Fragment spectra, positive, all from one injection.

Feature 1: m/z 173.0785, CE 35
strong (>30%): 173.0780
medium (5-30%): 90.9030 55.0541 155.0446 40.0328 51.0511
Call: Composition C6H14NaO4+; not identified further. This ion alone may not settle the call. Observed at 10.3 min.

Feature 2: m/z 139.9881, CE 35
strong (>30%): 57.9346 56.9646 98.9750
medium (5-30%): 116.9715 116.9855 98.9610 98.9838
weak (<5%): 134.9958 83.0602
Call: Reads as inorganic or metal-containing ion. Confidence 0.80. The spectrum may be mixed. Observed at 10.3 min.

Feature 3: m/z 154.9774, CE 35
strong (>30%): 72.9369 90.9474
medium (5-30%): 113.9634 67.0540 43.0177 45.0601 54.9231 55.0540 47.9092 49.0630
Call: Reads as inorganic or metal-containing ion. Confidence 0.80. Observed at 10.3 min.

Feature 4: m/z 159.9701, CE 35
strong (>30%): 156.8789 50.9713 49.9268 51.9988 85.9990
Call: Reads as inorganic or metal-containing ion. Confidence 0.65. Observed at 10.3 min.

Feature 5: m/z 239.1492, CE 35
strong (>30%): 45.0333 [C2H5O+] 89.0594 [C4H9O2+]
medium (5-30%): 116.9715 98.9610 133.0857 [C6H13O3+]
weak (<5%): 157.9741 75.9452 152.9691 98.9751 90.9053 58.0564 168.9068 51.0221 50.9172 212.0033
Call: Tentatively pentaethylene glycol, OCCOCCOCCOCCOCCO or a related isomer (C10H22O6, [M+H]+). This spectrum alone may not be enough to confirm it. Confidence 0.53. Observed at 10.3 min.
Chance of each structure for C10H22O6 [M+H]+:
  pentaethylene glycol, OCCOCCOCCOCCOCCO, p=0.47
  something else, p=0.53

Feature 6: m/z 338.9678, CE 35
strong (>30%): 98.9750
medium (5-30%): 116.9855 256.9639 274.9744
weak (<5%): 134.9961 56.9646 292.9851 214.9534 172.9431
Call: Reads as inorganic or metal-containing ion. Confidence 0.80. Observed at 10.3 min.

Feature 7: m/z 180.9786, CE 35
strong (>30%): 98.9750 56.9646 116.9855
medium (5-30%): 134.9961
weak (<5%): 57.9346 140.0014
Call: Reads as inorganic or metal-containing ion. Confidence 0.80. The spectrum may be mixed. Observed at 10.3 min.

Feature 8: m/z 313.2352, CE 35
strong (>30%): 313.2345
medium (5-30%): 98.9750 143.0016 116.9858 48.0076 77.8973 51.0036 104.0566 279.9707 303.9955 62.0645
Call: Composition C16H34NaO4+; not identified further. This ion alone may not settle the call. Observed at 10.3 min.

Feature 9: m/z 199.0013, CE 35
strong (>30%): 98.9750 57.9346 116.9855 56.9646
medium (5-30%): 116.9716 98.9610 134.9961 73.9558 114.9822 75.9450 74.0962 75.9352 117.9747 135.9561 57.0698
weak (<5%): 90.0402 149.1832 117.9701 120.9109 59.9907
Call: Reads as inorganic or metal-containing ion. Confidence 0.80. Observed at 10.3 min.

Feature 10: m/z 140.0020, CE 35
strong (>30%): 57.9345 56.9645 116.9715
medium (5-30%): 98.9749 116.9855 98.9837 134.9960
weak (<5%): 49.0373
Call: Reads as inorganic or metal-containing ion. Confidence 0.80. Observed at 10.4 min.

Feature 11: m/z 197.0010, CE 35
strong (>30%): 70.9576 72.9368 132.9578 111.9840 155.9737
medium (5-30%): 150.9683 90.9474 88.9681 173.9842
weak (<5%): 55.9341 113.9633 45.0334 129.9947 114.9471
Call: Reads as inorganic or metal-containing ion. Confidence 0.80. Observed at 10.4 min.

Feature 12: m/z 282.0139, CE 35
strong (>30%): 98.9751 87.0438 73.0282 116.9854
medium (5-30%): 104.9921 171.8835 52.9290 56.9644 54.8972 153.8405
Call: Reads as inorganic or metal-containing ion. A better scan would help confirm this. Confidence 0.78. Observed at 10.4 min.

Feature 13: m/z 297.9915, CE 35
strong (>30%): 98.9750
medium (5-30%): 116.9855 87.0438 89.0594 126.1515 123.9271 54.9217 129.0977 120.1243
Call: Reads as inorganic or metal-containing ion. Confidence 0.80. Observed at 10.4 min.

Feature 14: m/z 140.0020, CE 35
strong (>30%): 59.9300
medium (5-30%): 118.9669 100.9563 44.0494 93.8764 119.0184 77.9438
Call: Reads as inorganic or metal-containing ion. Confidence 0.80. Observed at 10.4 min.

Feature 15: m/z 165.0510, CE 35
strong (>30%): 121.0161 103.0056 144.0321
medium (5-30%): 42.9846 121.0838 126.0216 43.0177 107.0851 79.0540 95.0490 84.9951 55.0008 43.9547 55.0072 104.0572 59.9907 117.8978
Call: Likely magnesium adduct ion: MgC6H9N2O2+. A better scan would help confirm this. Confidence 0.74. Observed at 10.4 min.

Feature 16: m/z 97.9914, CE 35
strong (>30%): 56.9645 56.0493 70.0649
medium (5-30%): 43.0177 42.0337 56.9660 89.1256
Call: No confident match or formula. Observed at 10.4 min.

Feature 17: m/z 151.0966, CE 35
strong (>30%): 45.0333 [C2H5O+]
medium (5-30%): 89.0594 [C4H9O2+ (piece *CCOCCO)]
weak (<5%): 42.0337
Call: [M+H]+ of C6H14O4, probably Triethylene glycol, OCCOCCOCCO. Class: Organooxygen compounds. Confidence 0.77. Observed at 10.4 min.
Chance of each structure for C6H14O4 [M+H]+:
  Triethylene glycol, OCCOCCOCCO, p=0.77
  something else, p=0.23

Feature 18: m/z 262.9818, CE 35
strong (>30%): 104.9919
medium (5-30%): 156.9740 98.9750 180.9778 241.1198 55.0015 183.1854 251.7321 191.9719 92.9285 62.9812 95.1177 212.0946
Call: Reads as inorganic or metal-containing ion. Confidence 0.80. Observed at 10.4 min.

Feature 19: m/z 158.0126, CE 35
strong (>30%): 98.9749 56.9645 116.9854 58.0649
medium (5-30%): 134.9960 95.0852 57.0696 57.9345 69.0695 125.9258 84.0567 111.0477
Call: Reads as inorganic or metal-containing ion. Confidence 0.80. Observed at 10.4 min.

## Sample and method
Organism: Homo sapiens
Acquired on: Thermo Orbitrap Fusion Lumos Tribrid
Method: HILIC positive
Treatment: CD19 CAR T cell therapy
Material: bone marrow serum
Time: day 28 after CAR T infusion
Clinical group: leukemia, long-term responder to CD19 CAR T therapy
Run details: sample source: Bone marrow serum
Dataset: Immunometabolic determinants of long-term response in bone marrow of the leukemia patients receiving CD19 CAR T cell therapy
